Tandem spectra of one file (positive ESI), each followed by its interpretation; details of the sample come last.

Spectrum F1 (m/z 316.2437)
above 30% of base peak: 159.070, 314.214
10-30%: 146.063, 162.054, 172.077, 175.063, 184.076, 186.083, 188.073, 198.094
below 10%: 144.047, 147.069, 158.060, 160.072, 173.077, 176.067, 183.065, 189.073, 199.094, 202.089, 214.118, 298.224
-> Reads as calcium adduct ion (CaC15H36N2O2+). RT = 5.1 min

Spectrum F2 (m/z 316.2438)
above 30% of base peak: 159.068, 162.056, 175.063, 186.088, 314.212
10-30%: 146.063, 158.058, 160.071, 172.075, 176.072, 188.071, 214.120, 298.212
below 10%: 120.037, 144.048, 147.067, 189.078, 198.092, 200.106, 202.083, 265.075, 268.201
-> Reads as calcium adduct ion (CaC15H36N2O2+). RT = 5.2 min

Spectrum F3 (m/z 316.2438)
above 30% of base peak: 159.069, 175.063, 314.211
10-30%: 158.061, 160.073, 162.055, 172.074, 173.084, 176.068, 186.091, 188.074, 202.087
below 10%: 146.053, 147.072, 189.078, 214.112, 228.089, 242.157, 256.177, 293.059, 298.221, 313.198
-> Reads as calcium adduct ion (CaC15H36N2O2+). This scan alone may not settle the call. RT = 5.2 min

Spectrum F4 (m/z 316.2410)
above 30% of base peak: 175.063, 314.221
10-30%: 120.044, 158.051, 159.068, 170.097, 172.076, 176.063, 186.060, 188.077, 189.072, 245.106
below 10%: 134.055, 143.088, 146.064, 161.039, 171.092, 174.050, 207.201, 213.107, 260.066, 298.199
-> Reads as calcium adduct ion (CaC15H36N2O2+). This scan alone may not settle the call. RT = 5.3 min

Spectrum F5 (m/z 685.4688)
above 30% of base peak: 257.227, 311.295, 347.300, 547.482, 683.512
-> Peaks explained: 311.295 C20H39O2+, 257.227 C19H29+. Tentative composition C41H65O8+. RT = 6.6 min.
Ranked candidates for C41H64O8 [M+H]+: Prednisolone steaglate, CCCCCCCCCCCCCCCCCC(=O)OCC(=O)OCC(=O)C1(O)CCC2C3CCC4=CC(=O)C=CC4(C)C3C(O)CC21C 0.30; none of these 0.70

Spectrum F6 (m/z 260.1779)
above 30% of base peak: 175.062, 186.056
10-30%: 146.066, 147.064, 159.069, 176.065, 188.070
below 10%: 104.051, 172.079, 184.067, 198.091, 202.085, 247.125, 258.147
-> Reads as calcium adduct ion (CaC11H28N2O2+). RT = 7.2 min

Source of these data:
Source: Pseudomonas aeruginosa
Mass spectrometer: microTOF LC
Run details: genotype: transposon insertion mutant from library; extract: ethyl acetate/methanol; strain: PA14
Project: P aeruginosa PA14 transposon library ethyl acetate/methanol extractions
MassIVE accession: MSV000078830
